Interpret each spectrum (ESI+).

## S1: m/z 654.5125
- 57.070=33% (C4H9+)
- 58.065=15%
- 60.080=4%
- 69.070=5% (C5H9+)
- 71.084=17%
- 72.080=5%
- 73.063=6%
- 83.085=10% (C6H11+)
- 85.102=16% (C6H13+)
- 87.043=8% (C4H7O2+)
- 89.059=21%
- 98.982=12%
- 115.083=3%
- 124.073=3%
- 132.086=5%
- 142.070=11%
- 210.124=6%
- 211.144=8%
- 233.186=7%
- 306.276=3%
- 308.294=10% (C20H38NO+)
- 311.154=5%
- 311.294=100% (C20H39O2+)
- 312.300=7%
- 313.297=6%
- 314.113=3%
- 347.300=4%
- 533.268=8%
Assignment: Likely formula C34H68O10 ([M+NH4]+, ion C34H72NO10+). Class: Fatty Acyls. It comes off at 15.0 min.
Candidates for C34H68O10 [M+NH4]+, with the chance of each: CCCCCCCCCCCCCCCCCC(=O)OCCOCCOCCOCCOCCOCCOCCOCCO 45%; CC(C)CCCCCCCCCCCCCCC(=O)OCCOCCOCCOCCOCCOCCOCCOCCO 6%; something else 49%

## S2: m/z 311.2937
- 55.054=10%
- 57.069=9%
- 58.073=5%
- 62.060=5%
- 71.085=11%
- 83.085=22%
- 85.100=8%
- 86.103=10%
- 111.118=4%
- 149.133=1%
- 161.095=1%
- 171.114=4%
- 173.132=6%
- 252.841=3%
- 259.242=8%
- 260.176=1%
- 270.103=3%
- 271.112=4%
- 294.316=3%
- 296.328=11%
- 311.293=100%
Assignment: The ion is C20H39O2+. Possibly formed in the source. It comes off at 15.0 min.

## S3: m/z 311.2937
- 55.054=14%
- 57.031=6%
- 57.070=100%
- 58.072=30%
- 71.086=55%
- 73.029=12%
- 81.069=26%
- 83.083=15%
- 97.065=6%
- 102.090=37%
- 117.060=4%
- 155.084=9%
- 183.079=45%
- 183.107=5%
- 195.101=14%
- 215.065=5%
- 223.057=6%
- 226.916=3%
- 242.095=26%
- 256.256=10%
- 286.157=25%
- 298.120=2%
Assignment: The ion is C20H39O2+. Possibly formed in the source. It comes off at 15.0 min.

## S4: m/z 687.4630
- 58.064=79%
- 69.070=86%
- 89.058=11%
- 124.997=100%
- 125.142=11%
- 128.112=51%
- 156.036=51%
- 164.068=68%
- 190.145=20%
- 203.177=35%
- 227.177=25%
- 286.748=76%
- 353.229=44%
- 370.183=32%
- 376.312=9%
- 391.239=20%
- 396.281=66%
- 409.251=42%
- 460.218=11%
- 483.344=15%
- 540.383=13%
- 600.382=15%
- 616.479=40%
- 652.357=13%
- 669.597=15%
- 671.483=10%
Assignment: Fragments with one fitting formula: 69.070 C5H9+, 58.064 C3H8N+. It comes off at 15.0 min.

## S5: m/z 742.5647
- 89.059=26% (C4H9O2+)
- 112.084=6%
- 117.068=6%
- 133.084=10%
- 175.099=22% (C11H13NO+•)
- 180.139=6%
- 199.146=13%
- 208.131=20%
- 223.148=19% (C17H19+)
- 230.148=6%
- 284.195=7%
- 287.105=4%
- 311.294=100% (C20H39O2+)
- 312.220=5%
- 312.302=17%
- 323.214=15%
- 328.220=8%
- 332.311=10%
- 410.259=11%
- 437.353=17%
- 461.198=13%
- 542.397=5%
- 551.346=9%
- 581.331=5%
- 601.509=6%
- 697.469=4%
- 707.388=7%
- 709.312=6%
Assignment: Tentative composition C38H80NO12+. A better scan would help confirm this. It comes off at 15.0 min.

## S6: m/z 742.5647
- 55.018=15% (C3H3O+)
- 57.068=4%
- 58.066=19%
- 69.034=5% (C4H5O+)
- 70.065=21%
- 71.068=6%
- 81.070=9% (C6H9+)
- 86.097=11%
- 89.059=36% (C4H9O2+)
- 98.106=10%
- 111.079=50%
- 131.086=10%
- 158.083=6%
- 178.133=5%
- 185.163=8%
- 194.150=9%
- 199.144=7%
- 208.130=11%
- 211.099=6%
- 215.136=5%
- 311.294=100% (C20H39O2+)
- 312.295=20%
- 313.296=6%
- 367.339=5%
- 420.692=11%
- 433.274=11%
- 435.388=9%
- 668.482=5%
Assignment: Tentative composition C38H80NO12+. A better scan would help confirm this. It comes off at 15.0 min.

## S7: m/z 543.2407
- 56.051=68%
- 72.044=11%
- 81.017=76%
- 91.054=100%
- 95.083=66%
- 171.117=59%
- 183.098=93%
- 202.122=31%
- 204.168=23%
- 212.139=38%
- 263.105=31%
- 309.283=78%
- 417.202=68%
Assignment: Fragments with one fitting formula: 171.117 C13H15+, 91.054 C7H7+, 72.044 C3H6NO+. It comes off at 15.1 min.

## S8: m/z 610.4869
- 59.060=4%
- 89.059=4%
- 111.117=4%
- 133.086=8%
- 143.104=3%
- 145.101=3%
- 187.141=3%
- 194.154=4% (C12H20NO+)
- 199.130=2%
- 222.147=5%
- 245.223=2%
- 277.215=5% (C18H29O2+)
- 311.293=100% (C20H39O2+)
- 312.296=15%
- 313.297=3%
- 355.312=8%
- 593.463=12% (C32H65O9+ (loss of NH3))
- 594.467=5%
- 595.476=7%
- 610.484=7% (precursor)
Assignment: [M+NH4]+ of C32H64O9; a weak lead is CCCCCCCCCCCCCCCCCC(=O)OCCOCCOCCOCCOCCOCCOCCO or something close to it. Class: Fatty Acyls. It comes off at 15.1 min.
Candidates for C32H64O9 [M+NH4]+, with the chance of each: CCCCCCCCCCCCCCCCCC(=O)OCCOCCOCCOCCOCCOCCOCCO 54%; something else 46%

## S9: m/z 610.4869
- 57.069=4%
- 71.086=6% (C5H11+)
- 79.053=5% (C6H7+)
- 82.072=7%
- 83.083=7%
- 89.059=11%
- 99.078=5%
- 111.079=4%
- 112.070=5%
- 119.084=7% (C9H11+)
- 121.102=7% (C9H13+)
- 129.101=4%
- 133.085=9%
- 159.112=5%
- 177.110=8%
- 207.172=5%
- 252.156=8%
- 263.274=4% (C19H35+)
- 285.221=6% (C20H29O+)
- 309.274=4%
- 311.293=100% (C20H39O2+)
- 312.296=34%
- 313.293=14%
- 329.234=4%
- 333.154=6%
- 401.280=8%
- 467.350=5%
- 596.578=8%
Assignment: [M+NH4]+ of C32H64O9; a weak lead is CCCCCCCCCCCCCCCCCC(=O)OCCOCCOCCOCCOCCOCCOCCO or something close to it. Class: Fatty Acyls. A better scan would help confirm this. It comes off at 15.1 min.
Candidates for C32H64O9 [M+NH4]+, with the chance of each: CCCCCCCCCCCCCCCCCC(=O)OCCOCCOCCOCCOCCOCCOCCO 53%; something else 47%

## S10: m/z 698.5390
- 89.059=27% (C4H9O2+)
- 114.053=6%
- 124.119=2%
- 131.082=6%
- 133.086=5% (C6H13O3+)
- 140.106=2%
- 153.092=2%
- 177.106=4%
- 186.134=5%
- 311.258=3%
- 311.292=100% (C20H39O2+)
- 312.297=20%
- 324.112=5%
- 355.320=4% (C22H43O3+)
- 370.297=6% (C21H40NO4+)
- 375.184=3%
Assignment: [M+NH4]+ of C36H72O11; probably CCCCCCCCCCCCCCCCCC(=O)OCCOCCOCCOCCOCCOCCOCCOCCOCCO or a near isomer. Class: Fatty Acyls. It comes off at 15.1 min.
Candidates for C36H72O11 [M+NH4]+, with the chance of each: CCCCCCCCCCCCCCCCCC(=O)OCCOCCOCCOCCOCCOCCOCCOCCOCCO 71%; something else 29%

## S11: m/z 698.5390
- 55.054=2%
- 57.070=29% (C4H9+)
- 67.054=2%
- 69.033=6% (C4H5O+)
- 69.068=16%
- 71.049=4%
- 71.085=7% (C5H11+)
- 73.064=8% (C4H9O+)
- 81.068=4%
- 83.086=23% (C6H11+)
- 89.060=25% (C4H9O2+)
- 90.868=3%
- 93.067=3%
- 95.084=7%
- 97.095=3%
- 109.099=6%
- 118.092=2%
- 124.119=3%
- 279.089=2%
- 311.172=5%
- 311.294=100% (C20H39O2+)
- 312.298=30%
- 313.296=8%
- 314.176=4%
- 321.327=4%
- 421.378=14%
- 423.385=5%
- 606.247=3%
Assignment: Tentative composition C36H76NO11+. A better scan would help confirm this. It comes off at 15.1 min.
Candidates for C36H72O11 [M+NH4]+, with the chance of each: CCCCCCCCCCCCCCCCCC(=O)OCCOCCOCCOCCOCCOCCOCCOCCOCCO 28%; something else 72%

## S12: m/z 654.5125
- 55.054=9% (C4H7+)
- 57.070=36% (C4H9+)
- 59.048=9%
- 67.053=21%
- 69.068=30%
- 71.085=36% (C5H11+)
- 74.060=11%
- 87.043=3%
- 89.059=17%
- 95.085=3%
- 109.098=9%
- 111.079=21%
- 112.074=3%
- 115.087=12%
- 123.065=3%
- 134.059=4%
- 135.115=12%
- 143.144=2%
- 147.118=5% (C11H15+)
- 165.031=5%
- 168.135=12%
- 204.179=3%
- 211.108=20%
- 235.031=4%
- 306.275=5%
- 311.293=100% (C20H39O2+)
- 312.296=28%
- 328.190=17%
Assignment: Likely formula C34H68O10 ([M+NH4]+, ion C34H72NO10+). It comes off at 15.1 min.
Candidates for C34H68O10 [M+NH4]+, with the chance of each: CCCCCCCCCCCCCCCCCC(=O)OCCOCCOCCOCCOCCOCCOCCOCCO 43%; CC(C)CCCCCCCCCCCCCCC(=O)OCCOCCOCCOCCOCCOCCOCCOCCO 3%; something else 54%

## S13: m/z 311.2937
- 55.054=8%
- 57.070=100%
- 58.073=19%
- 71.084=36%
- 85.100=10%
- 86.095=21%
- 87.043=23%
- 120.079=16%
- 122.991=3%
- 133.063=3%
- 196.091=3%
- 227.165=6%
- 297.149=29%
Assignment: Fragments with one fitting formula: 87.043 C4H7O2+, 57.070 C4H9+, 55.054 C4H7+. It comes off at 15.1 min.

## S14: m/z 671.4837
- 57.033=1% (C3H5O+)
- 59.048=2%
- 67.052=1%
- 81.069=1% (C6H9+)
- 89.059=2%
- 124.117=1%
- 148.077=1%
- 170.096=1%
- 187.146=2%
- 189.161=2%
- 267.122=1% (C14H19O5+)
- 301.209=5%
- 302.208=1%
- 306.238=2%
- 319.225=7%
- 320.224=4%
- 325.217=1% (C22H29O2+)
- 329.241=2%
- 335.256=5%
- 351.184=1%
- 375.249=10% (C21H36NaO4+)
- 376.255=3%
- 376.306=1%
- 639.393=1%
- 646.498=1%
- 653.469=6%
- 654.480=1% (C39H67NaO6+•)
- 671.484=100% (precursor)
Assignment: Tentative composition C39H68NaO7+. It comes off at 15.1 min.

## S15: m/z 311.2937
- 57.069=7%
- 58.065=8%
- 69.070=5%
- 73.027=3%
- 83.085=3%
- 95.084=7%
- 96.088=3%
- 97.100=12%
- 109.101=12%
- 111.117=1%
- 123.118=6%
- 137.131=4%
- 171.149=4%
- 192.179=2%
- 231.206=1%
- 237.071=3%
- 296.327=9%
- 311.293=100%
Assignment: The ion is C20H39O2+. Possibly formed in the source. It comes off at 15.1 min.

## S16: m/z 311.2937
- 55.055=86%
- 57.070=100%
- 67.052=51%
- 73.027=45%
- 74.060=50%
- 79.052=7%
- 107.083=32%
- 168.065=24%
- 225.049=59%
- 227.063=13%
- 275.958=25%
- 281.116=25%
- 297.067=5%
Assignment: The ion is C20H39O2+. Possibly formed in the source. Some main peaks are unassigned, so the spectrum may be mixed. It comes off at 15.1 min.

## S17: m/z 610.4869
- 57.068=6%
- 69.069=10%
- 71.085=15% (C5H11+)
- 79.053=5%
- 81.069=8% (C6H9+)
- 83.084=5%
- 93.070=6% (C7H9+)
- 95.084=7%
- 105.068=7%
- 117.068=4%
- 124.120=6%
- 133.087=5%
- 137.131=5%
- 149.130=5%
- 163.112=4%
- 194.154=4%
- 221.222=5%
- 223.140=4%
- 237.162=4% (C18H21+)
- 269.224=5% (C20H29+)
- 297.221=5% (C21H29O+)
- 311.294=100% (C20H39O2+)
- 312.296=27%
- 313.297=7%
- 356.722=4%
- 373.272=6%
- 441.368=5%
- 522.384=4%
Assignment: [M+NH4]+ of C32H64O9; a weak lead is CCCCCCCCCCCCCCCCCC(=O)OCCOCCOCCOCCOCCOCCOCCO or something close to it. Class: Fatty Acyls. A better scan would help confirm this. It comes off at 15.1 min.
Candidates for C32H64O9 [M+NH4]+, with the chance of each: CCCCCCCCCCCCCCCCCC(=O)OCCOCCOCCOCCOCCOCCOCCO 53%; something else 47%

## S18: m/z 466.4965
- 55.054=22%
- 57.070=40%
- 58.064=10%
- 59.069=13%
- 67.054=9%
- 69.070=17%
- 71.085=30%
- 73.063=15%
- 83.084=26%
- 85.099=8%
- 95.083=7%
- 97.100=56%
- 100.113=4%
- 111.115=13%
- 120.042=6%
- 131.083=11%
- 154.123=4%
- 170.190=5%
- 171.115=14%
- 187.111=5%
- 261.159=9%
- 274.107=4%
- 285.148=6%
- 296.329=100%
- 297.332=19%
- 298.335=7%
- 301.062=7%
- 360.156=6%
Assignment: Tentative composition C31H64NO+. A better scan would help confirm this. It comes off at 15.1 min.

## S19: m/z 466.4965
- 55.054=59% (C4H7+)
- 57.071=100% (C4H9+)
- 58.065=34% (C3H8N+)
- 69.067=15%
- 97.028=19%
- 100.073=8%
- 110.103=25%
- 182.089=7%
- 241.119=8%
- 285.265=4%
- 302.123=6%
- 311.135=5%
- 408.234=9%
Assignment: Tentative composition C31H64NO+. A better scan would help confirm this. It comes off at 15.1 min.

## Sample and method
The study covers: Tolypocladium inflatum, Tolypocladium geodes, Tolypocladium cylindrosporum, Tolypocladium tundrense
Acquired on: 6545 Q-TOF LC/MS
Preparation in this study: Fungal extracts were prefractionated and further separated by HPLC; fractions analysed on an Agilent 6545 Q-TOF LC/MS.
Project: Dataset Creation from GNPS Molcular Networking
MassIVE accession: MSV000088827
